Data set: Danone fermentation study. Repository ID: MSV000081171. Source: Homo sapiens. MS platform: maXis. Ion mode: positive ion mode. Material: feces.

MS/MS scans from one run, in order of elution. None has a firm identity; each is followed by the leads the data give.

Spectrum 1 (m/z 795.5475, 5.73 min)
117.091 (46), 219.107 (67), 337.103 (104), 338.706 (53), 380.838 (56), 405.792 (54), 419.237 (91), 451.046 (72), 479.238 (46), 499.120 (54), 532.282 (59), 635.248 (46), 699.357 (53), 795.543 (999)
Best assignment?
Ion formula probably C39H80NaO14+. This ion alone may not settle the call.

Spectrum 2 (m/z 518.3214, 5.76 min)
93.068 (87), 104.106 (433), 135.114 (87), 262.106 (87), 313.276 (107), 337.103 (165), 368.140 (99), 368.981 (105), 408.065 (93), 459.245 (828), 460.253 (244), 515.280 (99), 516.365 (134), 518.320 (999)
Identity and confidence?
The ion is C24H50NNaO7P+.

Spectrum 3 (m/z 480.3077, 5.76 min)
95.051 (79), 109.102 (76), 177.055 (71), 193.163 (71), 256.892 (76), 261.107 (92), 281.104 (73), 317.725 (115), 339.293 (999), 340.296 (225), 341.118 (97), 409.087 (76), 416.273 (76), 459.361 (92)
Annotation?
The ion is C23H47NO7P+. Much of the strong signal is not assigned to this ion.

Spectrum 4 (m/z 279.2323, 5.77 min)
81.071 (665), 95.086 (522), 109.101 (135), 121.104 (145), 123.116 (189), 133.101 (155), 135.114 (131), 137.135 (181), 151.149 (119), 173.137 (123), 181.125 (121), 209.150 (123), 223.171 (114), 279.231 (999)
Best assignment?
Neutral losses: C4H8 to 223.171. The ion is C18H31O2+. This scan alone may not settle the call.

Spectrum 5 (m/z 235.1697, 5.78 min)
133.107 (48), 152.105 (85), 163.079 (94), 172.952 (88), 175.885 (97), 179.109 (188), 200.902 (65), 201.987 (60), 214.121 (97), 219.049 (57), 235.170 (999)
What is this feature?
The ion is C15H23O2+. This scan alone may not settle the call.

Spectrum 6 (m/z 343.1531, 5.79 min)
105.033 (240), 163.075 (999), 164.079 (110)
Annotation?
[M+H]+ of C20H22O5; probably Di(propylene glycol) dibenzoate, CC(COCC(C)OC(=O)c1ccccc1)OC(=O)c1ccccc1 or a near isomer. Likely class: Benzene and substituted derivatives. (p = 0.84).
Structure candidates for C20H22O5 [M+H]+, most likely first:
  0.34 Di(propylene glycol) dibenzoate, CC(COCC(C)OC(=O)c1ccccc1)OC(=O)c1ccccc1
  0.11 2-(2-benzoyloxypropoxy)propyl benzoate, CC(COC(=O)c1ccccc1)OCC(C)OC(=O)c1ccccc1
  0.10 3-(3-benzoyloxypropoxy)propyl benzoate, O=C(OCCCOCCCOC(=O)c1ccccc1)c1ccccc1
  0.09 2-(1-benzoyloxypropan-2-yloxy)propyl benzoate, CC(COC(=O)c1ccccc1)OC(C)COC(=O)c1ccccc1
  0.36 not listed

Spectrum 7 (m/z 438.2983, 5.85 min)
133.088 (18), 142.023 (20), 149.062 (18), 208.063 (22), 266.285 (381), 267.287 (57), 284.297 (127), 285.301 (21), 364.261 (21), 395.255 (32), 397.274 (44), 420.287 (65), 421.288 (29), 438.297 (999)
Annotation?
Neutral losses: H2O to 420.287. Tentatively the lipid LPE O-16:1 (C21H44NO6P, [M+H]+). (p = 0.70)

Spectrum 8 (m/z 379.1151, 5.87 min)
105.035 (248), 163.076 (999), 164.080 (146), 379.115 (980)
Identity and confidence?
Ion formula probably C20H20NaO6+. This scan alone may not settle the call. (p = 0.81)

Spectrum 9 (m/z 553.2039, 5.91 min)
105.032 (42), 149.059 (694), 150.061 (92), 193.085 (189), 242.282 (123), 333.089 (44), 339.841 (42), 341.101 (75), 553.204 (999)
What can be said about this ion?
Ion formula probably C28H34NaO10+. (p = 0.51).
Structure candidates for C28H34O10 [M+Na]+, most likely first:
  0.53 bis[2-(2-benzoyloxyethoxy)ethyl] hexanedioate, O=C(CCCCC(=O)OCCOCCOC(=O)c1ccccc1)OCCOCCOC(=O)c1ccccc1
  0.47 not listed

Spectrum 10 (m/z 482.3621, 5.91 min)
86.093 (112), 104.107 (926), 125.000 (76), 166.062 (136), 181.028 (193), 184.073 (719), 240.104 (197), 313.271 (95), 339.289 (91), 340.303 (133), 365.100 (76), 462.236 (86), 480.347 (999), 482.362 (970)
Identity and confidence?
Ion formula probably C24H53NO6P+. This scan alone may not settle the call. (p = 0.82)

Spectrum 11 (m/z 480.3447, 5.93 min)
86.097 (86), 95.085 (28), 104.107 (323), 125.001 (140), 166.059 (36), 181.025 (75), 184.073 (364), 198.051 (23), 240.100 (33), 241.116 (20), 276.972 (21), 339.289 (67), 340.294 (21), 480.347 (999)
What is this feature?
Ion C24H51NO6P+, likely [M+H]+ of C24H50NO6P; structure open. This scan alone may not settle the call. (p = 0.91)

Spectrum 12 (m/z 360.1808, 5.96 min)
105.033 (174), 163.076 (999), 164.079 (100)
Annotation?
[M+NH4]+ of C20H22O5; best candidate, uncertain: Di(propylene glycol) dibenzoate, CC(COCC(C)OC(=O)c1ccccc1)OC(=O)c1ccccc1. (p = 0.51).
Structure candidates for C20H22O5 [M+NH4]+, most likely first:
  0.51 Di(propylene glycol) dibenzoate, CC(COCC(C)OC(=O)c1ccccc1)OC(=O)c1ccccc1
  0.14 2-(2-benzoyloxypropoxy)propyl benzoate, CC(COC(=O)c1ccccc1)OCC(C)OC(=O)c1ccccc1
  0.06 2-(1-benzoyloxypropan-2-yloxy)propyl benzoate, CC(COC(=O)c1ccccc1)OC(C)COC(=O)c1ccccc1
  0.04 3-(3-benzoyloxypropoxy)propyl benzoate, O=C(OCCCOCCCOC(=O)c1ccccc1)c1ccccc1
  0.25 not listed

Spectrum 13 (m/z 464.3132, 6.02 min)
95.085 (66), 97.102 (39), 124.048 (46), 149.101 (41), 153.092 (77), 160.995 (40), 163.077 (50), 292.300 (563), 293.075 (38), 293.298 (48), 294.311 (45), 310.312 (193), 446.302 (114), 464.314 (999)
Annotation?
Neutral losses: H2O to 446.302. Tentatively the lipid LPE O-18:2 (C23H46NO6P, [M+H]+). (p = 0.58)

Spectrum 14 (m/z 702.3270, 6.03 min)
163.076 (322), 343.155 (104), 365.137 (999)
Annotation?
Tentatively Di(propylene glycol) dibenzoate, CC(COCC(C)OC(=O)c1ccccc1)OC(=O)c1ccccc1 or a related isomer (C20H22O5, [2M+NH4]+). This ion alone may not settle the call. (p = 0.58)

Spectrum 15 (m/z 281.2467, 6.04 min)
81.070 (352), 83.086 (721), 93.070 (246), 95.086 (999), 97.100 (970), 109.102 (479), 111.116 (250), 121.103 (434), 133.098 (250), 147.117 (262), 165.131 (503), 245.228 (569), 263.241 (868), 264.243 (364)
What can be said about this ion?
The ion is C18H33O2+. This scan alone may not settle the call.

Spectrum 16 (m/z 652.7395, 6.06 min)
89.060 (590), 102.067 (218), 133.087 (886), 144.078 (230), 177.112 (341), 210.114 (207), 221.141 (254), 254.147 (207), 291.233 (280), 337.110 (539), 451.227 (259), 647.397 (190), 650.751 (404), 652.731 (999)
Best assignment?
Low-mass fragments fit 133.087 C6H13O3+, 89.060 C4H9O2+. No confident formula. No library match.

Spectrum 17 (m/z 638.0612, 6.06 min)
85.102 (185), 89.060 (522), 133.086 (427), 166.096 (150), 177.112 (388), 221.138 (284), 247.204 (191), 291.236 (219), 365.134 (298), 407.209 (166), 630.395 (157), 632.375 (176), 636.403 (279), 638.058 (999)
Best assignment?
Low-mass fragments fit 133.086 C6H13O3+, 89.060 C4H9O2+. No confident formula. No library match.

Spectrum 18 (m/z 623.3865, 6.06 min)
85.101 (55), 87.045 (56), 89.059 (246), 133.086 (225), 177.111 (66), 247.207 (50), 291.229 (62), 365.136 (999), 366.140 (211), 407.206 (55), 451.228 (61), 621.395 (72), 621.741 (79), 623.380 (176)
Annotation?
Low-mass fragments fit 133.086 C6H13O3+, 89.059 C4H9O2+, 85.101 C6H13+. No confident formula. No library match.

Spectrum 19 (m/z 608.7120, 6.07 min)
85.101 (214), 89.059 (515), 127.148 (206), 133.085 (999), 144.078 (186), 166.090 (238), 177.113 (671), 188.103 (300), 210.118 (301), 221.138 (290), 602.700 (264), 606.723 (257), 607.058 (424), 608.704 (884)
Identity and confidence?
Low-mass fragments fit 127.148 C9H19+, 89.059 C4H9O2+, 85.101 C6H13+. No confident formula. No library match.

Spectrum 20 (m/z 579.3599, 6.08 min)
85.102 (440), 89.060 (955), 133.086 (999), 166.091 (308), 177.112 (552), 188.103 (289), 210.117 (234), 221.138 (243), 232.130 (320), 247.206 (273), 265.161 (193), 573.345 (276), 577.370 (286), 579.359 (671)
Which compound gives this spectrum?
Low-mass fragments fit 133.086 C6H13O3+, 89.060 C4H9O2+, 85.102 C6H13+. No confident formula. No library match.

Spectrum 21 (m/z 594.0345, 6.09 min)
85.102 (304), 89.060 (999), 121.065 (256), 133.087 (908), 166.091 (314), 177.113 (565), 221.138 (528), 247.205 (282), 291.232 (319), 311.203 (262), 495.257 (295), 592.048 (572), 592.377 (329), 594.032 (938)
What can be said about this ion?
Low-mass fragments fit 89.060 C4H9O2+, 85.102 C6H13+. No confident formula. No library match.

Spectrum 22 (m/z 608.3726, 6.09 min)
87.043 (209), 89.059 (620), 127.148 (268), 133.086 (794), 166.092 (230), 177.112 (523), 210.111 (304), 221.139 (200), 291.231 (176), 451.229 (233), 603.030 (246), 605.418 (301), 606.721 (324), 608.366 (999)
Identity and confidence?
Low-mass fragments fit 133.086 C6H13O3+, 127.148 C9H19+, 89.059 C4H9O2+, 87.043 C4H7O2+. No confident formula. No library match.

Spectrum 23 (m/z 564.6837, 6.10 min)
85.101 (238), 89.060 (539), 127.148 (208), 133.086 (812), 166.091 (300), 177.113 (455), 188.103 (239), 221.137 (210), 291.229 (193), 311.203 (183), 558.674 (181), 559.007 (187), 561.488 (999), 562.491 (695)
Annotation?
Low-mass fragments fit 133.086 C6H13O3+, 127.148 C9H19+, 89.060 C4H9O2+, 85.101 C6H13+. No confident formula. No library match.

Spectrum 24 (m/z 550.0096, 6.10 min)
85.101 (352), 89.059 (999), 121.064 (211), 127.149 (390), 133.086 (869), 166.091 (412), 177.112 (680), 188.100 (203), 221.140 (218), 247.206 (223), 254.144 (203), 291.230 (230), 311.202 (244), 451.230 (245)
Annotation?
Low-mass fragments fit 133.086 C6H13O3+, 89.059 C4H9O2+, 85.101 C6H13+. No confident formula. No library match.

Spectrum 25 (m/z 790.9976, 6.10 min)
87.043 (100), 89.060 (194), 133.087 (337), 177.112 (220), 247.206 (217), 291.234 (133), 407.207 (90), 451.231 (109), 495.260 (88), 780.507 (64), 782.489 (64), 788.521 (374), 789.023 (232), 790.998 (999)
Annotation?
Low-mass fragments fit 89.060 C4H9O2+. No confident formula. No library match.

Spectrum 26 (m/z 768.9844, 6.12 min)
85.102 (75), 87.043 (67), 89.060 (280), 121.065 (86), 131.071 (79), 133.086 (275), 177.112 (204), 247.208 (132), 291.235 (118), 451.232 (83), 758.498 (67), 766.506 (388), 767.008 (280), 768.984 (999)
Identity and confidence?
Low-mass fragments fit 133.086 C6H13O3+, 131.071 C6H11O3+, 89.060 C4H9O2+, 85.102 C6H13+. No confident formula. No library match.

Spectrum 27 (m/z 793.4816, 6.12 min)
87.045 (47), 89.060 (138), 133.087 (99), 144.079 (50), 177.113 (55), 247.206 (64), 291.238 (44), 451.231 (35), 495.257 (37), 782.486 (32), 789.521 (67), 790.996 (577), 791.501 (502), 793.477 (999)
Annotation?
Low-mass fragments fit 133.087 C6H13O3+, 89.060 C4H9O2+. No confident formula. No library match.

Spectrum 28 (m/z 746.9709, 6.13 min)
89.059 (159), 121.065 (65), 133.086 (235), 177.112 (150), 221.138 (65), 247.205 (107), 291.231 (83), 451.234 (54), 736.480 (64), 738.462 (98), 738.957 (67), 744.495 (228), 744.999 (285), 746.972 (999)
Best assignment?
Low-mass fragments fit 133.086 C6H13O3+, 121.065 C8H9O+, 89.059 C4H9O2+. No confident formula. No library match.

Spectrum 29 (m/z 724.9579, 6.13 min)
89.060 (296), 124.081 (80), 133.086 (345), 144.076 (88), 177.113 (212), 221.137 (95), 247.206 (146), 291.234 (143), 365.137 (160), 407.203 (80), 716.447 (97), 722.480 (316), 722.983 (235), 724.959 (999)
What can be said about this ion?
Low-mass fragments fit 144.076 C5H10N3O2+, 89.060 C4H9O2+. No confident formula. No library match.
